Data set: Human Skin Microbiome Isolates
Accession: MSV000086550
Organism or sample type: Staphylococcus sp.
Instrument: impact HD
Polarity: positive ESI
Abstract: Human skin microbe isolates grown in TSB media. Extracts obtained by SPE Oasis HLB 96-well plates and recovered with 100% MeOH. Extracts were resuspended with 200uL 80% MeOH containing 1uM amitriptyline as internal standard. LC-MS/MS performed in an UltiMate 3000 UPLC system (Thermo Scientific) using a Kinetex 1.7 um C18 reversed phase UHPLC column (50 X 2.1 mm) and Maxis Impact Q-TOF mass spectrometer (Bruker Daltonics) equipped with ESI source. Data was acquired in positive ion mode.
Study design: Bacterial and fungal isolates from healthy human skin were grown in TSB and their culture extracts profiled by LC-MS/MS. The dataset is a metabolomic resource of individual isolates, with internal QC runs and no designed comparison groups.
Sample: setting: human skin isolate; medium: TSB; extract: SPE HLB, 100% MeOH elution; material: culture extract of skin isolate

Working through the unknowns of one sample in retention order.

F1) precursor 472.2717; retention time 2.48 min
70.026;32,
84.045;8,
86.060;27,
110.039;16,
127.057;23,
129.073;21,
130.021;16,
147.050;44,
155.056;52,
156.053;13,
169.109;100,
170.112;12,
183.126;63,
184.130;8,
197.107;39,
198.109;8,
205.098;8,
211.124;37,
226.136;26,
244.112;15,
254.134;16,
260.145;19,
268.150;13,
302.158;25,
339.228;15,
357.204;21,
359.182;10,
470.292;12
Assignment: Small ions: 86.060 C4H8NO+, 84.045 C4H6NO+.

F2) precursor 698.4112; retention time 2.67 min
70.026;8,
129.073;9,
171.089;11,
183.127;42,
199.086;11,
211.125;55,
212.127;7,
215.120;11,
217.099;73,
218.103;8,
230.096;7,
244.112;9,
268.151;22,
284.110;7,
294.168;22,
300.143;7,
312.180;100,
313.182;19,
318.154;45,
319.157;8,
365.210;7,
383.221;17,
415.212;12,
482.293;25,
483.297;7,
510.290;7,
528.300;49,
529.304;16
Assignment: Ranked ion formulas (unconfirmed): C33H62N3NaO9P+ (score 0.28, explains 97%).

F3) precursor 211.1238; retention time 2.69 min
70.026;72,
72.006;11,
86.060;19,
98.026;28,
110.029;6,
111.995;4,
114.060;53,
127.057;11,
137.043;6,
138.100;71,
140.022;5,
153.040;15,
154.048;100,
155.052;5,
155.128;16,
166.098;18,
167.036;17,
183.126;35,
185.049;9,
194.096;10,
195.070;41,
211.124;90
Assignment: Mass differences fit NH3 to 194.096.

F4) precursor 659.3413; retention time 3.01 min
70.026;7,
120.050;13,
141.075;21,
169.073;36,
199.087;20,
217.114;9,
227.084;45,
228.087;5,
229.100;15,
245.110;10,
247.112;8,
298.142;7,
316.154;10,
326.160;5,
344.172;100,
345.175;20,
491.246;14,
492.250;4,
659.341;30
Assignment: Ion formula probably C32H47N6O9+. The call may need more than this one scan. (p = 0.74).
Assigned peaks: 169.073 C8H11NO3+•; 199.087 C12H11N2O+; 245.110 C5H17N4O7+; 247.112 C18H15O+; 316.154 C18H22NO4+; 326.160 C16H24NO6+; 344.172 C17H22N5O3+; 491.246 C19H35N6O9+; 659.341 C32H47N6O9+ (precursor)
Chance of each structure for C32H46N6O9 [M+H]+: CC(N)C(=O)N1CCCC1C(=O)NC(Cc1ccccc1)C(=O)N1CCCC1C(=O)NC(CCC(=O)O)C(=O)NC(C(=O)O)C(C)C (in silico): 0.15; something else: 0.85

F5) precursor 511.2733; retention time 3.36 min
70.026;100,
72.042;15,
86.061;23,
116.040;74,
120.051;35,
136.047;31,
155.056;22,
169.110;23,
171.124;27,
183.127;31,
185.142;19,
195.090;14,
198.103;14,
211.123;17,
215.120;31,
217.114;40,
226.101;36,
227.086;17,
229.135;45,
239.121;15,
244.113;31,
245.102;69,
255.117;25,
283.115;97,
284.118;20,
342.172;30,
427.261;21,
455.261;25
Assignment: Small ions: 171.124 C7H15N4O+, 86.061 C4H8NO+.

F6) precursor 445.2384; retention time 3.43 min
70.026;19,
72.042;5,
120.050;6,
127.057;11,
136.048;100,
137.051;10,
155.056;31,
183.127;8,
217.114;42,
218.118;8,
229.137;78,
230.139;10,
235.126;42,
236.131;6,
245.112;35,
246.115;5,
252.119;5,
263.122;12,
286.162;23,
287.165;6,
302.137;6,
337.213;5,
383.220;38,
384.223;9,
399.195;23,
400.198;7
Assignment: Likely magnesium adduct ion: MgC17H38N2O8Na+. (p = 0.53)

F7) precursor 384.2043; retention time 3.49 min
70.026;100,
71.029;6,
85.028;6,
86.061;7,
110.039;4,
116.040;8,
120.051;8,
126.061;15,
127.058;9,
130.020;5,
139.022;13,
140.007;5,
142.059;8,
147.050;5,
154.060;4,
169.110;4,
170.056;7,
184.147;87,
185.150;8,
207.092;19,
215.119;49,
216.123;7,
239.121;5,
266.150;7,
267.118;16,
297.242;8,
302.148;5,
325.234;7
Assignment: Small ions: 170.056 C6H8N3O3+, 85.028 C4H5O2+.

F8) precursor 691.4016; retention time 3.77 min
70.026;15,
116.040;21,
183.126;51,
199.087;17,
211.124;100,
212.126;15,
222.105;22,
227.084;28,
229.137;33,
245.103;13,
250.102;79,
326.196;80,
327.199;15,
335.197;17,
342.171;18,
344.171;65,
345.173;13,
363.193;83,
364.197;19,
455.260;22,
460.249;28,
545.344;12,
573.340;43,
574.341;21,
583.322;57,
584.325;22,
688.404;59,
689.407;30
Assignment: Mass differences fit C6H10O4 to 545.344.

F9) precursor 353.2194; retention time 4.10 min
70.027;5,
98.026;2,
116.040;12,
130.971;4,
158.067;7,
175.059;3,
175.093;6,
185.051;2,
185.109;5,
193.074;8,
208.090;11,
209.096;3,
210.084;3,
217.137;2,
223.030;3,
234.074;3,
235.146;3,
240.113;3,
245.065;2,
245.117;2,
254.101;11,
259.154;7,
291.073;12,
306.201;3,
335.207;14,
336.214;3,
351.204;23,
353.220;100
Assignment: Not annotated.

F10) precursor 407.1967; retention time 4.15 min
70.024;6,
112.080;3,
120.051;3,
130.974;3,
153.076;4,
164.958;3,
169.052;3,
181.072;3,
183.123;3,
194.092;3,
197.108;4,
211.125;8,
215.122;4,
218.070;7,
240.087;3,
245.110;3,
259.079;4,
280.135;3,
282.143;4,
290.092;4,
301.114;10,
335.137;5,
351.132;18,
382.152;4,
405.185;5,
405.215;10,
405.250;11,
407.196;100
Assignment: Mass differences fit C4H8 to 351.132. Small ions: 153.076 C5H13O5+.

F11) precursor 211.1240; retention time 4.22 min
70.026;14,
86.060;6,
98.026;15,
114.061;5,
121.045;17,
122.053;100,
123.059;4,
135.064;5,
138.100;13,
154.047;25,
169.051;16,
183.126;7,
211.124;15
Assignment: Not annotated.

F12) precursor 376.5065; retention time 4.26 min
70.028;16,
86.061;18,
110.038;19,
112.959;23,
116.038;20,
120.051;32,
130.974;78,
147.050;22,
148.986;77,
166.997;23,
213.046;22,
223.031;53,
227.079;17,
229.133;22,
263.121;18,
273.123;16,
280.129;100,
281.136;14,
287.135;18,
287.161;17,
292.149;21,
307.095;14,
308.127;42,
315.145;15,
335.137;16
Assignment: Reads as inorganic or metal-containing ion. A better scan would help confirm this. (p = 0.77)

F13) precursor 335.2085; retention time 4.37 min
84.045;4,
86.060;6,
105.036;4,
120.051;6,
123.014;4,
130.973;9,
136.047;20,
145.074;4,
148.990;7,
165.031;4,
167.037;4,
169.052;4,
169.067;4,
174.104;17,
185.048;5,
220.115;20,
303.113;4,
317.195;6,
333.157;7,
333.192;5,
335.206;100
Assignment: Small ions: 86.060 C4H8NO+, 84.045 C4H6NO+. Possible markers: 84.045 (glutamate or glutamine fragment).

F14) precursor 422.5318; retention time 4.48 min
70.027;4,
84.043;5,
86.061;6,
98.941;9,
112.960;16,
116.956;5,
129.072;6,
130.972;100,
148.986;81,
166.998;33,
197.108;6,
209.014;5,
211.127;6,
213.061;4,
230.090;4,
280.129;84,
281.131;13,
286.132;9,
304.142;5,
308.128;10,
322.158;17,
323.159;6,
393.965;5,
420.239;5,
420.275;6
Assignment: Reads as inorganic or metal-containing ion. A better scan would help confirm this. (p = 0.78)

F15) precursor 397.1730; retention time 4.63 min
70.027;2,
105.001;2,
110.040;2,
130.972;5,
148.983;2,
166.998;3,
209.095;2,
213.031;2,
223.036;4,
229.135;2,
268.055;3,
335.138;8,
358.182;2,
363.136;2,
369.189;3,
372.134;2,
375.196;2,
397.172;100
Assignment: Ion formula probably C20H26N2NaO5+. A better scan would help confirm this.

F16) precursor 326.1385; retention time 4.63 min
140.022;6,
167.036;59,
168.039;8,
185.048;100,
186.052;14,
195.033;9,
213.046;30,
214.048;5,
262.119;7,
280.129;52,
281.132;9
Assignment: C19H20NO4+; most likely C19H19NO4 as [M+H]+. No structure assigned.

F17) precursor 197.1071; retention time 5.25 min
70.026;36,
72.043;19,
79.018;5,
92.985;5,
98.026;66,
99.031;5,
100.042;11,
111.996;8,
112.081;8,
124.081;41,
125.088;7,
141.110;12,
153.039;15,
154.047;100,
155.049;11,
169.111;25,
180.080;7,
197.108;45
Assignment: Mass differences fit CO to 169.111.

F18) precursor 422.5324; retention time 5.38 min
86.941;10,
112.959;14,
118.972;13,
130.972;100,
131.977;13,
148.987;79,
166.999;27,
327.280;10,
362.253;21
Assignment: Reads as inorganic or metal-containing ion. (p = 0.80)

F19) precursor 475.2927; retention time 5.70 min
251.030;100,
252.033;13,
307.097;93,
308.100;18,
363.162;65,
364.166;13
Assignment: Ion formula probably C26H35N8O+. Another ion of the same compound would help confirm this. Much of the strong signal is not assigned to this ion.
